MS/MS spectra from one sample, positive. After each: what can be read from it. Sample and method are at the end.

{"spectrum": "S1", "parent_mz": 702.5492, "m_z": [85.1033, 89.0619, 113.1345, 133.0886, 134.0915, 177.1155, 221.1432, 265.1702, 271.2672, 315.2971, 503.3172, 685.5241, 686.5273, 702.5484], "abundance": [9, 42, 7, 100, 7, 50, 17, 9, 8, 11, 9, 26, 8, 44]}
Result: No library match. No formula scored well. Neutral losses: NH3 to 685.5241. By mass alone: 113.1345 C8H17+. tR 7.2 min.

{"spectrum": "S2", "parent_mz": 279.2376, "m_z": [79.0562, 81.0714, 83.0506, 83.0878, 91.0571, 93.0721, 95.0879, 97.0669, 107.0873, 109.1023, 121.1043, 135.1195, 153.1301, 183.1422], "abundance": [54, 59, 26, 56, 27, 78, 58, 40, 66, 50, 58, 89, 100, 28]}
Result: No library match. No formula scored well. By mass alone: 79.0562 C6H7+. tR 7.1 min.

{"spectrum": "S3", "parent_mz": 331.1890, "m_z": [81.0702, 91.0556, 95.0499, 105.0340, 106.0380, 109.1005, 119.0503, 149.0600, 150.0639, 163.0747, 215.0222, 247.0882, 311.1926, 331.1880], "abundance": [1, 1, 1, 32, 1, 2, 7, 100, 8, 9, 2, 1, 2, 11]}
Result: Fragment formulas: 149.0600 C9H9O2+, 119.0503 C8H7O+, 105.0340 C7H5O+. [M+Na]+ of C18H28O4; best candidate, uncertain: 2-(2-heptoxyethoxy)ethyl benzoate, CCCCCCCOCCOCCOC(=O)c1ccccc1. Confidence 0.58. tR 6.4 min.
Structure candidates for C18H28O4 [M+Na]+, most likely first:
2-(2-heptoxyethoxy)ethyl benzoate, CCCCCCCOCCOCCOC(=O)c1ccccc1, p=0.58
not listed, p=0.42

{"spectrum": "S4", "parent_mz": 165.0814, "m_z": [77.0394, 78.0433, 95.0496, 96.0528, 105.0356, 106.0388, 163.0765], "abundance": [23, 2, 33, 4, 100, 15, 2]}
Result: Best ion formula, uncertain: C10H11O2+. The selected precursor is its M+2 isotope peak. Confidence 0.66. tR 6.8 min.

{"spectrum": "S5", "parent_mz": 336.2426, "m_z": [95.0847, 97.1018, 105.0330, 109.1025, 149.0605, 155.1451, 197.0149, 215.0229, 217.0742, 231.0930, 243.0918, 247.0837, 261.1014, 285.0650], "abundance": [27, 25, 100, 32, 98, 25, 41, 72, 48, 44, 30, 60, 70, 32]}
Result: Likely calcium adduct ion: CaC15H38NO4+. Confidence 0.54. tR 6.2 min.

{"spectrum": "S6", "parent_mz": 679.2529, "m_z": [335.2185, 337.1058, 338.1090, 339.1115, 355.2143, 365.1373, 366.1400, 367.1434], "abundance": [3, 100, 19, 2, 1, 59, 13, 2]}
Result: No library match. Tentative formulas, best first: C40H39O10+ (100% of fragment height). tR 6.6 min.

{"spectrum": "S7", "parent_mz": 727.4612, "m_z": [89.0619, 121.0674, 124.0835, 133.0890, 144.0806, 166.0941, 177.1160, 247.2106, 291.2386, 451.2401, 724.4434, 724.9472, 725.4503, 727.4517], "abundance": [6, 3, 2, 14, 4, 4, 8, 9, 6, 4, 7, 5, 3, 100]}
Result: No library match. No formula scored well. tR 6.9 min.

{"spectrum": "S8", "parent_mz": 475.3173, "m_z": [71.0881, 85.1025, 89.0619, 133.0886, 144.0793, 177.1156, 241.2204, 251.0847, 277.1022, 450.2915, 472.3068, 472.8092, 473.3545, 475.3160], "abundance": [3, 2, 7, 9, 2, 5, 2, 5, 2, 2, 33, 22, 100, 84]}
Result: Best ion formula, uncertain: C27H43N2O5+. The call may need more than this one scan. Some main peaks are unassigned, so the spectrum may be mixed. tR 7.2 min.

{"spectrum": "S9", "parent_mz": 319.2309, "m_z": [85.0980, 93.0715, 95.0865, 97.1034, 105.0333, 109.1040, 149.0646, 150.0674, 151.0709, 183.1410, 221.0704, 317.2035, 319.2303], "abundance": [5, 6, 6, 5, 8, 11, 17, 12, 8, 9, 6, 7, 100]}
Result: Best ion formula, uncertain: C20H31O3+. This scan alone may not settle the call. tR 7.1 min.

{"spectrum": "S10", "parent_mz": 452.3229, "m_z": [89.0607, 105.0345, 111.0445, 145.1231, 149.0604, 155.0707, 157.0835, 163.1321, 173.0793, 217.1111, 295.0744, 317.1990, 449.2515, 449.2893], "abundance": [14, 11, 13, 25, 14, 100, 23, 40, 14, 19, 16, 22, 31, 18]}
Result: Main product ions: 173.0793 C8H13O4+, 163.1321 C8H19O3+, 155.0707 C8H11O3+, 149.0604 C9H9O2+, 145.1231 C8H17O2+, 89.0607 C4H9O2+. [M+NH4]+ of C22H42O8; a weak lead is Bis[2-(2-butoxyethoxy)ethyl] hexandioate, CCCCOCCOCCOC(=O)CCCCC(=O)OCCOCCOCCCC or something close to it. Confidence 0.58. tR 6.7 min.
Structure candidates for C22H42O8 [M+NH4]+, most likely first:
Bis[2-(2-butoxyethoxy)ethyl] hexandioate, CCCCOCCOCCOC(=O)CCCCC(=O)OCCOCCOCCCC, p=0.21
CCCCCCCCCCCC(=O)OCC(O)C1OCC(OCCO)C1OCCO, p=0.10
not listed, p=0.69

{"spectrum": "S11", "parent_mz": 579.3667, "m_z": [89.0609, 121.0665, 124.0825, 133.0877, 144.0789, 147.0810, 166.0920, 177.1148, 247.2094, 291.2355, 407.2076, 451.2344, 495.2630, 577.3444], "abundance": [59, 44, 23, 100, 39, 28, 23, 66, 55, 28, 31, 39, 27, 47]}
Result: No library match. No formula scored well. By mass alone: 89.0609 C4H9O2+. Often a marker: 89.0609 (polyethylene glycol unit); isomers are possible. tR 6.9 min.

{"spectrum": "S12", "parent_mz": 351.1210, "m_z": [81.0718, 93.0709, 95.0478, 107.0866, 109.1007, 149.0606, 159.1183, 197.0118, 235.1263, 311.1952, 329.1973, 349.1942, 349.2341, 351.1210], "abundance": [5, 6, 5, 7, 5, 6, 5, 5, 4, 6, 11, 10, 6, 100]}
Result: Ion formula C21H19O5+; adduct and structure open. This scan alone may not settle the call. tR 6.4 min.

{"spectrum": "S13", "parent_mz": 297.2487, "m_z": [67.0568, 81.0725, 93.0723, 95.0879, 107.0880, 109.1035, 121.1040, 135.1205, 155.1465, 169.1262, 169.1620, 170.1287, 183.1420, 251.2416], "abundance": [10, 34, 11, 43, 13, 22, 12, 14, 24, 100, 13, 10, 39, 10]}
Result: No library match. No formula scored well. Neutral losses: CH2O2 to 251.2416. tR 7.1 min.

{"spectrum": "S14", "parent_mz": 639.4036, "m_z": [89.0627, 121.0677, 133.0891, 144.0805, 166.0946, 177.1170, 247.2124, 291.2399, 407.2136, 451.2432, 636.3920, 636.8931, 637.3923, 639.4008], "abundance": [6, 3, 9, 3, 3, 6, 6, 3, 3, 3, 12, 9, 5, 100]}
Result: Best ion formula, uncertain: C33H60NaO10+. This scan alone may not settle the call. tR 7.0 min.

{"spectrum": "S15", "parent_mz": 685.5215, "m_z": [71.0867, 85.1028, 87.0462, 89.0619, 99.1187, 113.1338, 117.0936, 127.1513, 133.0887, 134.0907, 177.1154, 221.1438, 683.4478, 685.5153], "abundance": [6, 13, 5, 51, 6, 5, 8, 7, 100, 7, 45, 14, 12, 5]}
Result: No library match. No formula scored well. By mass alone: 113.1338 C8H17+, 99.1187 C7H15+, 85.1028 C6H13+, 71.0867 C5H11+. tR 7.3 min.

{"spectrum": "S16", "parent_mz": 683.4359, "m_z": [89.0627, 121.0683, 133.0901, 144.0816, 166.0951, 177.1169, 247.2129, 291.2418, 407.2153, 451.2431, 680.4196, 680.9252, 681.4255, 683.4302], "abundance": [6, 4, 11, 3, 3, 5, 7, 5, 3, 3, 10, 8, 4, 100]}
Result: Best ion formula, uncertain: C35H64NaO11+. This scan alone may not settle the call. tR 7.0 min.

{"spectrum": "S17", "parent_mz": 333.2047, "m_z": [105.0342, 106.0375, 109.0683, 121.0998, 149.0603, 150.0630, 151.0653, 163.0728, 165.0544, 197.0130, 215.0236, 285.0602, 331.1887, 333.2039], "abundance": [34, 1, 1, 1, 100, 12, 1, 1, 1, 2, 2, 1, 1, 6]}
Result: Likely formula C18H30O4 ([M+Na]+, ion C18H30NaO4+). Another ion of the same compound would help confirm this. Confidence 0.83. tR 6.4 min.

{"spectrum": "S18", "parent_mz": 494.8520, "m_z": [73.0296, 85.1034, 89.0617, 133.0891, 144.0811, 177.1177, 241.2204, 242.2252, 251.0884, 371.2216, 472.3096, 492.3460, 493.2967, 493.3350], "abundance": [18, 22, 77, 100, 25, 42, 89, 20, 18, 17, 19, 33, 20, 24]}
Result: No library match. No formula scored well. By mass alone: 89.0617 C4H9O2+, 73.0296 C3H5O2+. Often a marker: 89.0617 (polyethylene glycol unit); isomers are possible. tR 7.2 min.

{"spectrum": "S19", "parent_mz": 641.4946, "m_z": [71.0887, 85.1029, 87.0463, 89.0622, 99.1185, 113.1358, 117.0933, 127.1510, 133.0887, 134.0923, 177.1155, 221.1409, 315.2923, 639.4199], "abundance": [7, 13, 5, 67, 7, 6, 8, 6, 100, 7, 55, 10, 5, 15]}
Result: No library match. No formula scored well. By mass alone: 99.1185 C7H15+, 85.1029 C6H13+. tR 7.3 min.

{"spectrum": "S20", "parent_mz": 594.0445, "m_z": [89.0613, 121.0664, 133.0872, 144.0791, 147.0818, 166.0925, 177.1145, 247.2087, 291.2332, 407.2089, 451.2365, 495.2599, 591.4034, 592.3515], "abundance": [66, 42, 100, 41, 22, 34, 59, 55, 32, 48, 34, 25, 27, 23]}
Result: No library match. No formula scored well. By mass alone: 89.0613 C4H9O2+. Often a marker: 89.0613 (polyethylene glycol unit); isomers are possible. tR 6.9 min.

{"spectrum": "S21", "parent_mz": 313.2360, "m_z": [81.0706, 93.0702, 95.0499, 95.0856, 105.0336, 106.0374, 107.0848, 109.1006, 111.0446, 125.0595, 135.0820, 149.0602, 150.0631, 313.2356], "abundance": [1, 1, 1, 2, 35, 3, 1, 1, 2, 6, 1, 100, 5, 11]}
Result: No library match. Tentative formulas, best first: C18H33O4+ (86% of fragment height). Top candidate: [M+H]+ of C18H32O4. Assuming C18H33O4+: fragment formulas: 149.0602 C9H9O2+, 125.0595 C7H9O2+, 105.0336 C7H5O+. tR 6.6 min.

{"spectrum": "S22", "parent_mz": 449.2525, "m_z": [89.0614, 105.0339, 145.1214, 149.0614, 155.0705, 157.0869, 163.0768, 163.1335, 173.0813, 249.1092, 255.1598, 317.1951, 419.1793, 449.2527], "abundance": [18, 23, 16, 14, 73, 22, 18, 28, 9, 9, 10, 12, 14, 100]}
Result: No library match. Tentative formulas, best first: C25H37O7+ (77% of fragment height); C23H38NaO7+ (84% of fragment height). By mass alone: 89.0614 C4H9O2+. Often a marker: 89.0614 (polyethylene glycol unit); isomers are possible. tR 6.7 min.

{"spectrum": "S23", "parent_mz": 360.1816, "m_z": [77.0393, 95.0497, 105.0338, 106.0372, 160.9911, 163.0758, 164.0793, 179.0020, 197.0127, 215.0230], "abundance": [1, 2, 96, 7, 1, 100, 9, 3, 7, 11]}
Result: Fragment formulas: 163.0758 C10H11O2+, 105.0338 C7H5O+. [M+NH4]+ of C20H22O5; best candidate, uncertain: Di(propylene glycol) dibenzoate, CC(COCC(C)OC(=O)c1ccccc1)OC(=O)c1ccccc1. Likely class: Benzene and substituted derivatives. Confidence 0.62. tR 6.8 min.
Structure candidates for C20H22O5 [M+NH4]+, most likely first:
Di(propylene glycol) dibenzoate, CC(COCC(C)OC(=O)c1ccccc1)OC(=O)c1ccccc1, p=0.62
2-(2-benzoyloxypropoxy)propyl benzoate, CC(COC(=O)c1ccccc1)OCC(C)OC(=O)c1ccccc1, p=0.14
2-(1-benzoyloxypropan-2-yloxy)propyl benzoate, CC(COC(=O)c1ccccc1)OC(C)COC(=O)c1ccccc1, p=0.06
3-(3-benzoyloxypropoxy)propyl benzoate, O=C(OCCCOCCCOC(=O)c1ccccc1)c1ccccc1, p=0.04
not listed, p=0.14

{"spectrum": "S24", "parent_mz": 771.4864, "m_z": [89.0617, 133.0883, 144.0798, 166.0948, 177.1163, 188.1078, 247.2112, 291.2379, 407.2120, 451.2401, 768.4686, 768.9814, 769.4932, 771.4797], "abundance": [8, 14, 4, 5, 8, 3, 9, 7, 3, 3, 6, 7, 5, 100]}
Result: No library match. No formula scored well. By mass alone: 89.0617 C4H9O2+. Often a marker: 89.0617 (polyethylene glycol unit); isomers are possible. tR 6.9 min.

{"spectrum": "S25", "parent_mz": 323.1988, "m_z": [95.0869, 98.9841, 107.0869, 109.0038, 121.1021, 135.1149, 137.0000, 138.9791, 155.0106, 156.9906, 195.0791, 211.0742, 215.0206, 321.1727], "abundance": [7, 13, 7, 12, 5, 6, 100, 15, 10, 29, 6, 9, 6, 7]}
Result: Main product ions: 138.9791 C2H4O5P+, 137.0000 C3H6O4P+, 98.9841 H4O4P+. Best ion formula, uncertain: C15H32O5P+. Confidence 0.74. tR 6.5 min.
Structure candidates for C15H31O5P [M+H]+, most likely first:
butyl 3-dibutoxyphosphorylpropanoate, CCCCOC(=O)CCP(=O)(OCCCC)OCCCC, p=0.35
butyl 2-dibutoxyphosphorylpropanoate, CCCCOC(=O)C(C)P(=O)(OCCCC)OCCCC, p=0.07
not listed, p=0.58

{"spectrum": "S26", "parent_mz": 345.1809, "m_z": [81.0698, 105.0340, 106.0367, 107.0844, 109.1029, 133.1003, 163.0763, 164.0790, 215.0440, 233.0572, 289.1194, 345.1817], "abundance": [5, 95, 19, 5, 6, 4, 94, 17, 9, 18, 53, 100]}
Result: Likely formula C15H31O5P ([M+Na]+, ion C15H31NaO5P+). Likely class: Organic phosphonic acids and derivatives. This scan alone may not settle the call. Confidence 0.72. tR 6.5 min.
Structure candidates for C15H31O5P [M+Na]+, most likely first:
butyl 3-dibutoxyphosphorylpropanoate, CCCCOC(=O)CCP(=O)(OCCCC)OCCCC, p=0.33
butyl 2-dibutoxyphosphorylpropanoate, CCCCOC(=O)C(C)P(=O)(OCCCC)OCCCC, p=0.05
not listed, p=0.62

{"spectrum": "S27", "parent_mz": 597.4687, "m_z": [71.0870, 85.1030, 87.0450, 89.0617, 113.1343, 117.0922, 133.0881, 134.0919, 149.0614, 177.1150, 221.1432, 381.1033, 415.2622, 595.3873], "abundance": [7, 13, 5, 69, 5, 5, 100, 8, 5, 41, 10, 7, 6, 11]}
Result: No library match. No formula scored well. By mass alone: 89.0617 C4H9O2+, 85.1030 C6H13+, 71.0870 C5H11+. Often a marker: 89.0617 (polyethylene glycol unit); isomers are possible. tR 7.3 min.

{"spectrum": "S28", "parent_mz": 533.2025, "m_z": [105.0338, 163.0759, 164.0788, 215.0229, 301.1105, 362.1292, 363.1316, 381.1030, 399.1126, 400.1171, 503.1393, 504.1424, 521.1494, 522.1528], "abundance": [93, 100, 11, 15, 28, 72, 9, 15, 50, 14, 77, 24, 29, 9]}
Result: Best ion formula, uncertain: C26H26FN8O4+. The call may need more than this one scan. Confidence 0.62. tR 6.8 min.
Structure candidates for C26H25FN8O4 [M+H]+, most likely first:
C#CCN(Cc1cc2c(=O)[nH]c(C)nc2cc1C)c1ccc(C(=O)NC(CCc2nn[nH]n2)C(=O)O)c(F)c1, p=0.43
not listed, p=0.57

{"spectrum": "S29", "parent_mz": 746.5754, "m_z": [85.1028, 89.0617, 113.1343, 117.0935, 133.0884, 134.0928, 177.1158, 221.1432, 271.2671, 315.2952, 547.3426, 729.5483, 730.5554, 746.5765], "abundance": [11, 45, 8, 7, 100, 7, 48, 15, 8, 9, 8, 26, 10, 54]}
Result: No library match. No formula scored well. Neutral losses: NH3 to 729.5483. By mass alone: 113.1343 C8H17+, 89.0617 C4H9O2+, 85.1028 C6H13+. Often a marker: 89.0617 (polyethylene glycol unit); isomers are possible. tR 7.3 min.

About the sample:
Organism or sample type: Homo sapiens
MS platform: maXis
Study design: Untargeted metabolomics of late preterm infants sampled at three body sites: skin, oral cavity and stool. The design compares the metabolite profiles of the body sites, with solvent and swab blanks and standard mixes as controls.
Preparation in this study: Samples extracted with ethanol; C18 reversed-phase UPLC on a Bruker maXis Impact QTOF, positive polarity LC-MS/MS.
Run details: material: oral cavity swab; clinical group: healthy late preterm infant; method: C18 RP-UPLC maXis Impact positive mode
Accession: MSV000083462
